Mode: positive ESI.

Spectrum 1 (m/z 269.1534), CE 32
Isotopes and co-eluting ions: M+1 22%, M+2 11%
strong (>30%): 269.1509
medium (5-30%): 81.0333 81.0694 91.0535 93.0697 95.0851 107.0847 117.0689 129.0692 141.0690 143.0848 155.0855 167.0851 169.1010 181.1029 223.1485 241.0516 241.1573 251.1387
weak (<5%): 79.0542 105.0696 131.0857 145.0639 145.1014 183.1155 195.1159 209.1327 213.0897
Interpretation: Neutral losses: CH2O2 to 223.1485, C2H4O2 to 209.1327. Low-mass fragments fit 169.1010 C13H13+, 155.0855 C12H11+, 145.1014 C11H13+, 131.0857 C10H11+, 105.0696 C8H9+, 95.0851 C7H11+, 93.0697 C7H9+, 81.0694 C6H9+, 81.0333 C5H5O+, 79.0542 C6H7+. Observed at 9.0 min.

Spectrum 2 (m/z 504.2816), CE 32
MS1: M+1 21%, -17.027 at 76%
strong (>30%): 152.0569 [C5H6N5O+]
medium (5-30%): 80.9480 486.2689
Interpretation: Ion C25H38N5O6+, likely [M+H]+ of C25H37N5O6; structure open. Likely class: Fatty Acyls. Estimated probability 0.77. Observed at 9.0 min.
Structure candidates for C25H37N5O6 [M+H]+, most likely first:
O=C(CCCCCCC1C(=O)CC(O)C1C=CC(O)CCCCCO)Nc1nc2[nH]cnc2c(=O)[nH]1 (in silico) (0.14)
none of these (0.86)

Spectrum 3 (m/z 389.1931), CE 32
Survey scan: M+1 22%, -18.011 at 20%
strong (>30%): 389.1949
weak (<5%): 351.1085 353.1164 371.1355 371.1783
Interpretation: Tentative composition C20H30NaO6+. Observed at 9.0 min.

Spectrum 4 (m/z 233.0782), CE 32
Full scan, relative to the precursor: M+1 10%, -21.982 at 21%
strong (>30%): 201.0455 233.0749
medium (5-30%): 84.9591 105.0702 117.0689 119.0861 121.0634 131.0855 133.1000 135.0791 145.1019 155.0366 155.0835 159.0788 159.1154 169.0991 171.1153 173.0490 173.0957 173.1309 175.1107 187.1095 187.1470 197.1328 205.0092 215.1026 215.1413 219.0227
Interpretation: Neutral losses: C2H2O3 to 159.0788. Low-mass fragments fit 131.0855 C10H11+, 119.0861 C9H11+, 105.0702 C8H9+. Observed at 9.0 min.

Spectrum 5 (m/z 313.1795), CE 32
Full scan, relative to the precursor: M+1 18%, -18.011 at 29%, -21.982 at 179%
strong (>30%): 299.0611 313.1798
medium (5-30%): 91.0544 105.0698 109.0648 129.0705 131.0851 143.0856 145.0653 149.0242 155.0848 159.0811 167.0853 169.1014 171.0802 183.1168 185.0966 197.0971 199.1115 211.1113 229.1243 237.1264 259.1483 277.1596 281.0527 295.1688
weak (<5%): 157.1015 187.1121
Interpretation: Neutral losses: H2O to 295.1688, 2 H2O to 277.1596, 3 H2O to 259.1483. Low-mass fragments fit 169.1014 C13H13+, 157.1015 C12H13+, 143.0856 C11H11+, 131.0851 C10H11+, 129.0705 C10H9+, 109.0648 C7H9O+, 105.0698 C8H9+, 91.0544 C7H7+. Possible markers: 91.0544 (benzyl or tropylium). Observed at 9.1 min.

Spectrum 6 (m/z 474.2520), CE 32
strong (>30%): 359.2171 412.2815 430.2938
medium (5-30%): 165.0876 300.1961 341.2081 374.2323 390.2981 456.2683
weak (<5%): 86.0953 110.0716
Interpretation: The ion is C23H40NO7S+. A better scan would help confirm this. The spectrum may be mixed. Observed at 9.1 min.

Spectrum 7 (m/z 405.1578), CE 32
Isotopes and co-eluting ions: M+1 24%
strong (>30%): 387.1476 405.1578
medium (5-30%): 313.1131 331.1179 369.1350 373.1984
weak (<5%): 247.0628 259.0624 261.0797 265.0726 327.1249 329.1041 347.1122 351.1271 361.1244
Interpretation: Neutral losses: H2O to 387.1476. Observed at 9.1 min.

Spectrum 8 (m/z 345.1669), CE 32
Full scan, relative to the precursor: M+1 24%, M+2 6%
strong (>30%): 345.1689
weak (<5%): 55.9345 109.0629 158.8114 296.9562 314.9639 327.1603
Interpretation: The ion is C18H26NaO5+. A better scan would help confirm this. Observed at 9.1 min.

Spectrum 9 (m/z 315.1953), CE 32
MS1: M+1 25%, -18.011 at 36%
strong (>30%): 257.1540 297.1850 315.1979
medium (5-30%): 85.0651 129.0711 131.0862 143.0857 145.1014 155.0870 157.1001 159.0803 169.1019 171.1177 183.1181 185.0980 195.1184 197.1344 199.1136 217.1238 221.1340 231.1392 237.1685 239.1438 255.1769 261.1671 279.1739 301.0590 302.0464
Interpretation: Neutral losses: H2O to 297.1850, 2 H2O to 279.1739. Low-mass fragments fit 169.1019 C13H13+, 145.1014 C11H13+, 143.0857 C11H11+, 131.0862 C10H11+, 85.0651 C5H9O+. Observed at 9.1 min.

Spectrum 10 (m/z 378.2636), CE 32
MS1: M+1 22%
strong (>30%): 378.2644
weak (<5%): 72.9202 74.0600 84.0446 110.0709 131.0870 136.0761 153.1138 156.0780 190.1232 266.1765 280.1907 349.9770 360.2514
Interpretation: Tentative composition C22H36NO4+. Observed at 9.1 min.

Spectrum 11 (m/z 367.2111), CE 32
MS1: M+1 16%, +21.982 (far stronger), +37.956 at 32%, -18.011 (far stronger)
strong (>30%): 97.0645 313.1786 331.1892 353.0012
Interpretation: Tentative composition C20H31O6+. Observed at 9.1 min.

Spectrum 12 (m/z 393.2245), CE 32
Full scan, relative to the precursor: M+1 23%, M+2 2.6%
strong (>30%): 393.2244 [precursor]
medium (5-30%): 375.2131 [C20H32NaO5+ loss of H2O]
weak (<5%): 113.9469 302.7888 357.2077 360.3711
Interpretation: Ion C20H34NaO6+, likely [M+Na]+ of C20H34O6; structure open. Estimated probability 0.74. Observed at 9.1 min.
Structure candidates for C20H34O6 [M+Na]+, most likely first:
6-keto-PGF1a, CCCCCC(O)C=CC1C(O)CC(O)C1CC(=O)CCCCC(=O)O (0.35)
CC1(O)CC23CC1CCC2C(C)(O)C1CC(O)C(C)(C)C1(O)C(O)C3O (0.08)
grayanotoxin III, CC1(O)CC23CC(O)C4(O)C(CC(O)C4(C)C)C(C)(O)C2CCC1C3O (0.06)
Kalmanol, CC1(O)CC2(O)CC(O)C3(O)C(CC(O)C3(C)C)C(C)(O)C3CCC1C32 (0.06)
none of these (0.45)

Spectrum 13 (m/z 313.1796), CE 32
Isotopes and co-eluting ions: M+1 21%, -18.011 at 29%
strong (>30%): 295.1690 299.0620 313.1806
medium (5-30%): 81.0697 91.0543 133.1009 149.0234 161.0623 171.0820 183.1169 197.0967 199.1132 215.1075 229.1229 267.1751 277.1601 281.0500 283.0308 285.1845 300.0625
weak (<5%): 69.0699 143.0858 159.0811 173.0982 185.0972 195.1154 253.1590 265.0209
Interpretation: Neutral losses: H2O to 295.1690, CH2O2 to 267.1751. Low-mass fragments fit 133.1009 C10H13+, 91.0543 C7H7+, 81.0697 C6H9+, 69.0699 C5H9+. Possible markers: 91.0543 (benzyl or tropylium). Observed at 9.1 min.

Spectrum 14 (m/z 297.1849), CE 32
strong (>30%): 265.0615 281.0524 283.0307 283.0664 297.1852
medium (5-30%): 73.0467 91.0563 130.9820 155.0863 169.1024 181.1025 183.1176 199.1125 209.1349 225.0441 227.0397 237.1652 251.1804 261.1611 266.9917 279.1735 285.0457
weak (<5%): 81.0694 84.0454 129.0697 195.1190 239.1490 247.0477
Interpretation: The ion is C20H25O2+. A better scan would help confirm this. Much of the strong signal is not assigned to this ion. The spectrum may be mixed. Observed at 9.1 min.

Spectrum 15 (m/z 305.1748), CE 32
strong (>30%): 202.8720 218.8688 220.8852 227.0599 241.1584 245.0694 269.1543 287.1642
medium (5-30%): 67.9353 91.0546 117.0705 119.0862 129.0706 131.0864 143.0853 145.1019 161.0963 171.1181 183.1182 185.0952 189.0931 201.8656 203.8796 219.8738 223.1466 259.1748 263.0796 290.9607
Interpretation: The ion is C18H25O4+. A better scan would help confirm this. The spectrum may be mixed. Observed at 9.1 min.

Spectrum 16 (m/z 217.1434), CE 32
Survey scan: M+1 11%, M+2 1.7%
strong (>30%): 97.1012 [C7H13+] 99.0806 [C6H11O+] 125.0965 [C8H13O+ loss of C3H8O3] 189.0223 203.1282 [C10H19O4+ loss of CH2]
medium (5-30%): 55.0544 [C4H7+] 70.9579 83.0857 [C6H11+] 93.0699 [C7H9+] 99.0432 [C5H7O2+] 107.0858 [C8H11+] 130.9793 135.0816 153.0917 [C9H13O2+ loss of C2H8O2] 157.1226 [C9H17O2+ loss of C2H4O2] 171.0100 174.9314 185.0056 185.1179 [C10H17O3+ loss of CH4O] 186.9675 202.9649 203.0150
weak (<5%): 173.9008
Interpretation: [M+H]+ of C11H20O4; best candidate, uncertain: Dimethyl azelate, COC(=O)CCCCCCCC(=O)OC. Likely class: Fatty Acyls. Estimated probability 0.59. Observed at 9.1 min.
Structure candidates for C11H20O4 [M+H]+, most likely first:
Dimethyl azelate, COC(=O)CCCCCCCC(=O)OC (0.59)
10-Methoxy-10-oxodecanoic acid, COC(=O)CCCCCCCCC(=O)O (0.04)
none of these (0.37)

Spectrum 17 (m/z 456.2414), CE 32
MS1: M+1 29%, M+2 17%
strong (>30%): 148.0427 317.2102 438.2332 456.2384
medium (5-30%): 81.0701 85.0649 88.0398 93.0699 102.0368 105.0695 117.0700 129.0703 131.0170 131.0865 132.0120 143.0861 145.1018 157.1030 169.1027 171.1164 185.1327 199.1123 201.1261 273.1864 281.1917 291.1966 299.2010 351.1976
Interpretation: Low-mass fragments fit 171.1164 C13H15+, 145.1018 C11H13+, 143.0861 C11H11+, 129.0703 C10H9+, 117.0700 C9H9+, 105.0695 C8H9+, 93.0699 C7H9+, 88.0398 C3H6NO2+, 85.0649 C5H9O+, 81.0701 C6H9+. Observed at 9.1 min.

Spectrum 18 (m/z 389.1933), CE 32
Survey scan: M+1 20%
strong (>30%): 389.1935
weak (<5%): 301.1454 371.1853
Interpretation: The ion is C20H30NaO6+. A better scan would help confirm this. Observed at 9.2 min.

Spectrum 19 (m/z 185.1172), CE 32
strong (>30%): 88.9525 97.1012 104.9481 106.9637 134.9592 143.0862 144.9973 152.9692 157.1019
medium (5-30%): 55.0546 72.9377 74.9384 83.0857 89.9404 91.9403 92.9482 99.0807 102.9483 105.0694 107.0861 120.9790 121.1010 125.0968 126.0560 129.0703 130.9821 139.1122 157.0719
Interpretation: The ion is C10H17O3+. A better scan would help confirm this. Much of the strong signal is not assigned to this ion. The spectrum may be mixed. Observed at 9.2 min.

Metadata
Instrument: Thermo Q Exactive HF-X Orbitrap
Sample: run type: pooled QC; chromatography: Reversed phase; Acquity UPLC HSS T3 C18 (100 x 2.1mm, 1.8um); material: Seminal plasma
Data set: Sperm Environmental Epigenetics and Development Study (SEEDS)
